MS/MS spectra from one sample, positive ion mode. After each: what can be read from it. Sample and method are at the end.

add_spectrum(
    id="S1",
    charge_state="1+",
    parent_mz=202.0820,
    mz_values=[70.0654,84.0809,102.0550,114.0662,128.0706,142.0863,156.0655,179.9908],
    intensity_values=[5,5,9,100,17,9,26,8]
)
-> Ion formula probably C7H12N3O4+. Another ion of the same compound would help confirm this. Eluted at 18 s.
Peak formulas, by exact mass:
128.0706 C6H10NO2+ (loss of CH2N2O2)
114.0662 C4H8N3O+ (loss of C3H4O3)
102.0550 C4H8NO2+
84.0809 C5H10N+
70.0654 C4H8N+

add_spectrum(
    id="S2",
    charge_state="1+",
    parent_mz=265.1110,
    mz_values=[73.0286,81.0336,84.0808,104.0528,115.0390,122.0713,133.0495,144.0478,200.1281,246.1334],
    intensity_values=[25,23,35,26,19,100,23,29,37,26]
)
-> Ion formula probably C12H17N4OS+. Likely class: Diazines. Eluted at 21 s.
Peak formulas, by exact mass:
144.0478 C6H10NOS+
122.0713 C6H8N3+
104.0528 C4H10NS+
84.0808 C5H10N+
81.0336 C5H5O+

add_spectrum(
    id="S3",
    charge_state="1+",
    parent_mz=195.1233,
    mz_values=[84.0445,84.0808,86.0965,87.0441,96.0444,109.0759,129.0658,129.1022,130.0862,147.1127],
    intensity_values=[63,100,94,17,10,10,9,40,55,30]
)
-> Ion formula probably C9H15N4O+. Another ion of the same compound would help confirm this. Eluted at 21 s.
Peak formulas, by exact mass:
129.1022 C6H13N2O+ (loss of C3H2N2)
109.0759 C6H9N2+ (loss of C3H6N2O)
96.0444 C5H6NO+ (loss of C4H9N3)
86.0965 C5H12N+
84.0808 C5H10N+
84.0445 C4H6NO+

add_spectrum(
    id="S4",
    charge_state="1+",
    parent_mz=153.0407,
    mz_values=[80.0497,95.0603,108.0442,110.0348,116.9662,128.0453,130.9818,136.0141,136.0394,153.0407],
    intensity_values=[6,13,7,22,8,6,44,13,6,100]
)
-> Ion formula probably C5H5N4O2+. Eluted at 26 s.

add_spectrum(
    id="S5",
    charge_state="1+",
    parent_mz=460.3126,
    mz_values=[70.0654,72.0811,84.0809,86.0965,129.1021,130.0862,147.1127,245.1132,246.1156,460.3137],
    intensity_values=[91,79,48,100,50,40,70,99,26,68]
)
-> C21H42N5O6+; most likely C21H41N5O6 as [M+H]+. No structure assigned. Eluted at 36 s.
Structure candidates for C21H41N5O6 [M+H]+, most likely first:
6% CC(C)CC(N)C(=O)NC(C(=O)NC(C(=O)NC(CCCCN)C(=O)O)C(C)C)C(C)O (in silico)
4% CC(C)CC(NC(=O)C(NC(=O)C(N)C(C)C)C(C)O)C(=O)NC(CCCCN)C(=O)O (in silico)
90% something else
Peak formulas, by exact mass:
460.3137 C21H42N5O6+ precursor
245.1132 C10H17N2O5+
147.1127 C6H15N2O2+
130.0862 C6H12NO2+
129.1021 C6H13N2O+
86.0965 C5H12N+
84.0809 C5H10N+
72.0811 C4H10N+
70.0654 C4H8N+

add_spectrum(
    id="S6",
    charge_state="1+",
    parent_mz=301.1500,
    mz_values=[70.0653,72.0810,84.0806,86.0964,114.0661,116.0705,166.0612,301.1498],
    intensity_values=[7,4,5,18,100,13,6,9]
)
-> C12H21N4O5+; most likely C12H20N4O5 as [M+H]+. No structure assigned. Eluted at 58 s.
Peak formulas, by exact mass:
301.1498 C12H21N4O5+ precursor
166.0612 C7H8N3O2+
114.0661 C4H8N3O+
86.0964 C5H12N+
84.0806 C5H10N+
72.0810 C4H10N+
70.0653 C4H8N+

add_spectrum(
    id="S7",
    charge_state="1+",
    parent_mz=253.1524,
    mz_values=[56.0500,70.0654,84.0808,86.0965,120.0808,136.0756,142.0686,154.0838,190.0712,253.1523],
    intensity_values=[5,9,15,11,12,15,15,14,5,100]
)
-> Small ions: 86.0965 C5H12N+, 84.0808 C5H10N+, 70.0654 C4H8N+, 56.0500 C3H6N+. Possible markers: 86.0965 (leucine or isoleucine immonium), 84.0808 (lysine or pipecolate immonium), 70.0654 (proline immonium). No formula scored well. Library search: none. Eluted at 62 s.

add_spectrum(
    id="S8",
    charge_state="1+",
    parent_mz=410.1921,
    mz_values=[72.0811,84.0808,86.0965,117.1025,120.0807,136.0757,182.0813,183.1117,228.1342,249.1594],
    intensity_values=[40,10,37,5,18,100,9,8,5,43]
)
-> [M+H]+ of C19H27N3O7; a weak lead is Glu-Val-Tyr, CC(C)C(NC(=O)C(N)CCC(=O)O)C(=O)NC(Cc1ccc(O)cc1)C(=O)O or something close to it. Likely class: Polypeptides. Eluted at 65 s.
Structure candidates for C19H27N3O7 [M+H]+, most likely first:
5% Leu-Asp-Tyr, CC(C)CC(N)C(=O)NC(CC(=O)O)C(=O)NC(Cc1ccc(O)cc1)C(=O)O
4% Asp-Leu-Tyr, CC(C)CC(NC(=O)C(N)CC(=O)O)C(=O)NC(Cc1ccc(O)cc1)C(=O)O
3% Glu-Val-Tyr, CC(C)C(NC(=O)C(N)CCC(=O)O)C(=O)NC(Cc1ccc(O)cc1)C(=O)O
88% something else
Peak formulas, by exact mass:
249.1594 C14H21N2O2+
228.1342 C10H18N3O3+
182.0813 C9H12NO3+
136.0757 C8H10NO+
120.0807 C8H10N+
117.1025 C5H13N2O+
86.0965 C5H12N+
84.0808 C5H10N+
72.0811 C4H10N+

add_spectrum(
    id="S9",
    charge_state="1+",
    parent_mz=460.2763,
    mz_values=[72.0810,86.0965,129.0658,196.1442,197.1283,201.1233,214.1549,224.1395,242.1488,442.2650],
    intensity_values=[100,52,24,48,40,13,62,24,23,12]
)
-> C20H38N5O7+; most likely C20H37N5O7 as [M+H]+. No structure assigned. Eluted at 71 s.
Peak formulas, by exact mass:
442.2650 C20H36N5O6+ (loss of H2O)
242.1488 C11H20N3O3+
224.1395 C11H18N3O2+
214.1549 C10H20N3O2+
201.1233 C9H17N2O3+
197.1283 C10H17N2O2+
196.1442 C10H18N3O+
129.0658 C5H9N2O2+
86.0965 C5H12N+
72.0810 C4H10N+

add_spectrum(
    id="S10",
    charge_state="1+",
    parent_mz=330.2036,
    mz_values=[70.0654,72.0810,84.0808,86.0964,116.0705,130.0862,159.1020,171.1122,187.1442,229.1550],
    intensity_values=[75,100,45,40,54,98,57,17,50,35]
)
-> C15H28N3O5+; most likely C15H27N3O5 as [M+H]+. No structure assigned. Eluted at 83 s.
Peak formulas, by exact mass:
229.1550 C11H21N2O3+
187.1442 C9H19N2O2+
171.1122 C8H15N2O2+
159.1020 C8H15O3+
130.0862 C6H12NO2+
116.0705 C5H10NO2+
86.0964 C5H12N+
84.0808 C5H10N+
72.0810 C4H10N+
70.0654 C4H8N+

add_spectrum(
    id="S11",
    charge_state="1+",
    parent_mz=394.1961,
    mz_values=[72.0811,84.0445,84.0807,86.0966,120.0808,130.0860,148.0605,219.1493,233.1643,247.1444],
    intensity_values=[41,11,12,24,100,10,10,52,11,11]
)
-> [M+H]+ of C19H27N3O6; a weak lead is Val-Phe-Glu, CC(C)C(N)C(=O)NC(Cc1ccccc1)C(=O)NC(CCC(=O)O)C(=O)O or something close to it. Eluted at 85 s.
Structure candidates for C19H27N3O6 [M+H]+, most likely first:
52% Val-Phe-Glu, CC(C)C(N)C(=O)NC(Cc1ccccc1)C(=O)NC(CCC(=O)O)C(=O)O
48% something else
Peak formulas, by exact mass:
247.1444 C14H19N2O2+
233.1643 C14H21N2O+
219.1493 C13H19N2O+
148.0605 C5H10NO4+
130.0860 C6H12NO2+
120.0808 C8H10N+
86.0966 C5H12N+
84.0807 C5H10N+
84.0445 C4H6NO+
72.0811 C4H10N+

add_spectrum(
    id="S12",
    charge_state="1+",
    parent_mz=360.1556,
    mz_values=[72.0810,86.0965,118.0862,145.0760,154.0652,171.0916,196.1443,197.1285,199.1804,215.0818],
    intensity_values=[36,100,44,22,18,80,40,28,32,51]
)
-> C18H22N3O5+; most likely C18H21N3O5 as [M+H]+. No structure assigned. Eluted at 92 s.
Structure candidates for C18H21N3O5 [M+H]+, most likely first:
10% CC(C)C(NC(=O)C1Cc2c([nH]c3ccccc23)C(C(=O)O)N1)C(=O)O (in silico)
90% something else
Peak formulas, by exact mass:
215.0818 C12H11N2O2+
197.1285 C10H17N2O2+
196.1443 C10H18N3O+
171.0916 C11H11N2+
154.0652 C11H8N+
145.0760 C9H9N2+
118.0862 C5H12NO2+
86.0965 C5H12N+
72.0810 C4H10N+

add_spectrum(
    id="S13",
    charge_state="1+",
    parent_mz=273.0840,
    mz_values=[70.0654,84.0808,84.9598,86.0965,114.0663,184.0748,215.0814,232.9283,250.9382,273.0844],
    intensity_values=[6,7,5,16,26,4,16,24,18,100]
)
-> Composition C12H14N2NaO4+; not identified further. Another ion of the same compound would help confirm this. Eluted at 98 s.

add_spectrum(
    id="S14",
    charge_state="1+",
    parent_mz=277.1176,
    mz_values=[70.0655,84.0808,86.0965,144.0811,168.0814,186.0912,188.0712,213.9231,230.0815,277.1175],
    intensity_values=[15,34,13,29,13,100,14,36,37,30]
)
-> Ion formula probably C14H17N2O4+. Eluted at 109 s.
Structure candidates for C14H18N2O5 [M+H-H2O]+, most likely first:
10% Glutamylphenylalanine, NC(CCC(=O)NC(Cc1ccccc1)C(=O)O)C(=O)O
90% something else
Peak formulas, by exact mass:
277.1175 C14H17N2O4+ precursor
230.0815 C13H12NO3+ (loss of CH5NO)
188.0712 C11H10NO2+ (loss of C3H7NO2)
186.0912 C12H12NO+ (loss of C2H5NO3)
168.0814 C12H10N+
144.0811 C10H10N+
86.0965 C5H12N+
84.0808 C5H10N+
70.0655 C4H8N+

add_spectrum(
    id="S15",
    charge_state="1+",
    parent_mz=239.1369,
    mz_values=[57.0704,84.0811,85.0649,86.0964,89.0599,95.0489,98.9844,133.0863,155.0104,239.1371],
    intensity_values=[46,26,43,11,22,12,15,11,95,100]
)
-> C10H20N2NaO3+; most likely C10H20N2O3 as [M+Na]+. No structure assigned. Another ion of the same compound would help confirm this. Eluted at 111 s.
Peak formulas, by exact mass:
239.1371 C10H20N2NaO3+ precursor
133.0863 C6H13O3+
95.0489 C6H7O+
89.0599 C4H9O2+
86.0964 C5H12N+
85.0649 C5H9O+
84.0811 C5H10N+
57.0704 C4H9+

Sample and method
Species: Mus musculus
Mass spectrometer: Q Exactive
Study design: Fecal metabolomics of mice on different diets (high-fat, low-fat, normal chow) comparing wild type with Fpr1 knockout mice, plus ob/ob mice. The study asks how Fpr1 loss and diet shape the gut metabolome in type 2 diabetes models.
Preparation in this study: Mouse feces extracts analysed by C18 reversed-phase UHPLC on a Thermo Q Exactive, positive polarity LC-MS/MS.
This injection: medium: normal chow diet; genotype: wild type; material: feces
Data set: SEED - Fpr1
Accession: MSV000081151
